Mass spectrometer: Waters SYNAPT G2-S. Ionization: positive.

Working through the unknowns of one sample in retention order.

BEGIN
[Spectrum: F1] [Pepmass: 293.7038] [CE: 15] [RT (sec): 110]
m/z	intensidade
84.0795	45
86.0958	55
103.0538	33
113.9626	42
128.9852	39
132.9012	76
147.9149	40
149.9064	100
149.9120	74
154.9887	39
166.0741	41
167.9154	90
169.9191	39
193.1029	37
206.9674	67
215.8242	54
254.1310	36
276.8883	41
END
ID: No formula scored well. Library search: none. The spectrum may be mixed.

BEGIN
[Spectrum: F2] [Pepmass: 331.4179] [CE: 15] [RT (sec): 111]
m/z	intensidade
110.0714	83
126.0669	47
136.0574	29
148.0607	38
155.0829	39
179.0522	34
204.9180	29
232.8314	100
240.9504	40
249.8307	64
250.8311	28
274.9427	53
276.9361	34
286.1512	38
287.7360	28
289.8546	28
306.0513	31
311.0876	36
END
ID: No formula scored well. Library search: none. The spectrum may be mixed.

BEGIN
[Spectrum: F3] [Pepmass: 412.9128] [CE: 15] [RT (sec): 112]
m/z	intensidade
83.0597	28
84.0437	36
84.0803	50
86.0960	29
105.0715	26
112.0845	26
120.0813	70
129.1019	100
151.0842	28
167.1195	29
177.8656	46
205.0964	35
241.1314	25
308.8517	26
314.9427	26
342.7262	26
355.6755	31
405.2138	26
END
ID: No formula scored well. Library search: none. The spectrum may be mixed.

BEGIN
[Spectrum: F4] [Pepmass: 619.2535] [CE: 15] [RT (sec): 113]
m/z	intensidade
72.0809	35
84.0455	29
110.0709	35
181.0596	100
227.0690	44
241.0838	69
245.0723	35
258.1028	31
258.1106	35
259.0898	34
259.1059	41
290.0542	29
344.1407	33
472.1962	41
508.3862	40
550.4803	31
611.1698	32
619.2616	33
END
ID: No formula scored well. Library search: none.

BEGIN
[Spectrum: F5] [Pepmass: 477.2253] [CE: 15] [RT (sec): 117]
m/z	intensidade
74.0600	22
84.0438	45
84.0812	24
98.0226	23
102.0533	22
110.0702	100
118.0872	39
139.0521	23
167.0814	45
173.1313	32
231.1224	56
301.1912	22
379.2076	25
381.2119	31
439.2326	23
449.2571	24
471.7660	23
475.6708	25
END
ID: No formula scored well. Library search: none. The spectrum may be mixed.

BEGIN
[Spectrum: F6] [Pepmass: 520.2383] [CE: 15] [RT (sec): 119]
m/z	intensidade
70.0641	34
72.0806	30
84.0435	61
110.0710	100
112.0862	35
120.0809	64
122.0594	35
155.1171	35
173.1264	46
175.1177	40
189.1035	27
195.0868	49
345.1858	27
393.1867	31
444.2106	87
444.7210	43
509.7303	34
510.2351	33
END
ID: No formula scored well. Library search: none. The spectrum may be mixed.

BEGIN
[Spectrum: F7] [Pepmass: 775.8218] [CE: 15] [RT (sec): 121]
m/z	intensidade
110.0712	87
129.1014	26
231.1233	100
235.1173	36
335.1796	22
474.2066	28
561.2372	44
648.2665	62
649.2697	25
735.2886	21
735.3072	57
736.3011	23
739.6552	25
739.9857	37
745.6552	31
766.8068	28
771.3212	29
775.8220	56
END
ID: No formula scored well. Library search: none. The spectrum may be mixed.

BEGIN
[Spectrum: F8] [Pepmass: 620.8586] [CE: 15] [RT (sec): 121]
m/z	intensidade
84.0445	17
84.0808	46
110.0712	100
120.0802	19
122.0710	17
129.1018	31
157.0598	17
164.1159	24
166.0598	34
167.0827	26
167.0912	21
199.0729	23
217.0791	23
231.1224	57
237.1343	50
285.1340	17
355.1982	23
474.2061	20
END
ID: No formula scored well. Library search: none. The spectrum may be mixed.

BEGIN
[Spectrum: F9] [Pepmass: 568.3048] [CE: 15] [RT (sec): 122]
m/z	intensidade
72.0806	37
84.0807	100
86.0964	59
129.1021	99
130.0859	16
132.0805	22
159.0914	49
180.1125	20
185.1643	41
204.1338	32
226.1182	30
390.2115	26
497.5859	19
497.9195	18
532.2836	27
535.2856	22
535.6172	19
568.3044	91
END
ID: No formula scored well. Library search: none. The spectrum may be mixed.

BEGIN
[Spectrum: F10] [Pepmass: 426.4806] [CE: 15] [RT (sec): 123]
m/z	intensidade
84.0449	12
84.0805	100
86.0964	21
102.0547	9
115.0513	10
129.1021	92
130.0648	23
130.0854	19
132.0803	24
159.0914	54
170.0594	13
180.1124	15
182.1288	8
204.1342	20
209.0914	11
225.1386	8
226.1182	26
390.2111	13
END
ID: No formula scored well. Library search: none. The spectrum may be mixed.

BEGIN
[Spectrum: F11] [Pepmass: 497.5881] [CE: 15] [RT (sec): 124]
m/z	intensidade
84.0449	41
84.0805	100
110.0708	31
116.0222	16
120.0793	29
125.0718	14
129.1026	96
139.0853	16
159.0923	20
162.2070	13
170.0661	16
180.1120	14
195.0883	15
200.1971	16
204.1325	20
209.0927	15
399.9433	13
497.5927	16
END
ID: No formula scored well. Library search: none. The spectrum may be mixed.

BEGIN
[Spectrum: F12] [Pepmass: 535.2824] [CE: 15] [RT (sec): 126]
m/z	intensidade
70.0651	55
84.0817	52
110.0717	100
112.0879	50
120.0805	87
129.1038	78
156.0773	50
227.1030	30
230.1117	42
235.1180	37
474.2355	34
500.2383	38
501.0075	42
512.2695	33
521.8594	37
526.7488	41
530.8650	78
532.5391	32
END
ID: No formula scored well. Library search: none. The spectrum may be mixed.

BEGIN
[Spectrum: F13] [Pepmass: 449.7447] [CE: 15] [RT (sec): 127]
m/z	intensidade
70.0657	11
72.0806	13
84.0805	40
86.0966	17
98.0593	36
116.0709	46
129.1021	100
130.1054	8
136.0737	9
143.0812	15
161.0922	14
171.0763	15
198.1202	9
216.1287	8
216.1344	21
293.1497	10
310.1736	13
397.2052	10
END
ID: No formula scored well. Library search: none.

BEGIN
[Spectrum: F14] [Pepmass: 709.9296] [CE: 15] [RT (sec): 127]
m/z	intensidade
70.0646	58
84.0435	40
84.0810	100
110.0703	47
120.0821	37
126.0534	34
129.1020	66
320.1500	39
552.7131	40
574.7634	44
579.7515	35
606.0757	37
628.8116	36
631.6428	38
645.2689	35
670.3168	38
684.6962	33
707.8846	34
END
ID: No formula scored well. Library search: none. The spectrum may be mixed.

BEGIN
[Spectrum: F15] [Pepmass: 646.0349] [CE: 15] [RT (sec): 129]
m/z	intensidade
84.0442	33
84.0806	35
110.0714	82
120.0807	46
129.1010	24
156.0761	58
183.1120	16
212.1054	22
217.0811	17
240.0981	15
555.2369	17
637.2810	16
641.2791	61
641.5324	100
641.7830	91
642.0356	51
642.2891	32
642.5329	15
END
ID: No formula scored well. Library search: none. The spectrum may be mixed.

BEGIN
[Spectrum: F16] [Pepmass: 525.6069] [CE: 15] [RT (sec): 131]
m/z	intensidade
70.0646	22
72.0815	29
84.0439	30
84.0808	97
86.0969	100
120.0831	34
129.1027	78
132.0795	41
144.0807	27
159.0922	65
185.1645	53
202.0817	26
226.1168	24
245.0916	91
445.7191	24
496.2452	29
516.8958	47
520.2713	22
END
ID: No formula scored well. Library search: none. The spectrum may be mixed.

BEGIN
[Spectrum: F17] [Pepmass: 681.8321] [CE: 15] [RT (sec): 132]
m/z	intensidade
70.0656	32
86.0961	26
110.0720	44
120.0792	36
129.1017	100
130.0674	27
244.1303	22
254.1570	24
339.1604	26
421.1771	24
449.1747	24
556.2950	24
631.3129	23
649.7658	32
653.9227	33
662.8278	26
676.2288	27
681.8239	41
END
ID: No formula scored well. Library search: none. The spectrum may be mixed.

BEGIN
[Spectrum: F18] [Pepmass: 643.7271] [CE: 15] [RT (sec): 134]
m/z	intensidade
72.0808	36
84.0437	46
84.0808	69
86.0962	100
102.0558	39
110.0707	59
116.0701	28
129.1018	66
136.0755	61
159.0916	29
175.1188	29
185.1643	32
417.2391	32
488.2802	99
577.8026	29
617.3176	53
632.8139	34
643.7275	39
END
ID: No formula scored well. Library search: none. The spectrum may be mixed.

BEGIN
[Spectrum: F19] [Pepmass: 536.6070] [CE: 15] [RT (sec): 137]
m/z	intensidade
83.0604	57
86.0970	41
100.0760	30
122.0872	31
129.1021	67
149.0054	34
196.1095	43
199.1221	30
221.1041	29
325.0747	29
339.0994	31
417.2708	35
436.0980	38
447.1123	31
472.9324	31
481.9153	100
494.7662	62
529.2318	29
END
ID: No formula scored well. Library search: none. The spectrum may be mixed.

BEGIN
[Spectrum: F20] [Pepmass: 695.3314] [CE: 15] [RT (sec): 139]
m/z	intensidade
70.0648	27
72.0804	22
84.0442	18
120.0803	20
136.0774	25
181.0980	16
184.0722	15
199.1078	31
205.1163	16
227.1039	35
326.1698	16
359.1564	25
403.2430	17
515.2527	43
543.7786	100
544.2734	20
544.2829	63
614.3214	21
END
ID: No formula scored well. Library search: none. The spectrum may be mixed.

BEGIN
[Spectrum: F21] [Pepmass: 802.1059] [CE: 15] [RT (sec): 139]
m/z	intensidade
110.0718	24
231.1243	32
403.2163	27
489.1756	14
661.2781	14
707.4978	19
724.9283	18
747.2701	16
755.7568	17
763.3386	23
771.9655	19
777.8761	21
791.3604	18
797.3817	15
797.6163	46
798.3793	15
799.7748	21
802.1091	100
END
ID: No formula scored well. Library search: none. The spectrum may be mixed.

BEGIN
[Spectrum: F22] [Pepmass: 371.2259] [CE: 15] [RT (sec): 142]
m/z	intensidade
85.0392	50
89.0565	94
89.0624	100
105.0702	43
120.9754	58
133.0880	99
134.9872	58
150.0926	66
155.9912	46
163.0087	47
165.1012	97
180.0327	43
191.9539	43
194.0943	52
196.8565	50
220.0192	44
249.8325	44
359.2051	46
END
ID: Ion formula probably C17H31N4O5+. The call may need more than this one scan. Much of the strong signal is not assigned to this ion.

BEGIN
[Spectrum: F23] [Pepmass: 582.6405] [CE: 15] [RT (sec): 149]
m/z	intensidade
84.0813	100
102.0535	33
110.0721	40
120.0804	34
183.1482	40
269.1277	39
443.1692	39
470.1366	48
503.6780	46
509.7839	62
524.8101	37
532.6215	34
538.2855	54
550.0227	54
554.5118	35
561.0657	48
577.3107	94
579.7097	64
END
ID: No formula scored well. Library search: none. The spectrum may be mixed.

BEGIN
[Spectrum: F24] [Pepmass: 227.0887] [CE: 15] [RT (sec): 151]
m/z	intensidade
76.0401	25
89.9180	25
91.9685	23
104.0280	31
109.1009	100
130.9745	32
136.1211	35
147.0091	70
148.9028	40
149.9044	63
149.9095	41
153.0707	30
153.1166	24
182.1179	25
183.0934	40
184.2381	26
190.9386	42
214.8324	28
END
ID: No formula scored well. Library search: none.

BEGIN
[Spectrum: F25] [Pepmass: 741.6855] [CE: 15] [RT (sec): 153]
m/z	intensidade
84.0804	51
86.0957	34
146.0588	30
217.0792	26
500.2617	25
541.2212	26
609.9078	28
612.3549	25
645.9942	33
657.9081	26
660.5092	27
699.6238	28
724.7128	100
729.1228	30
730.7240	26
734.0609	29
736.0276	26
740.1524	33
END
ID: No formula scored well. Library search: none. The spectrum may be mixed.
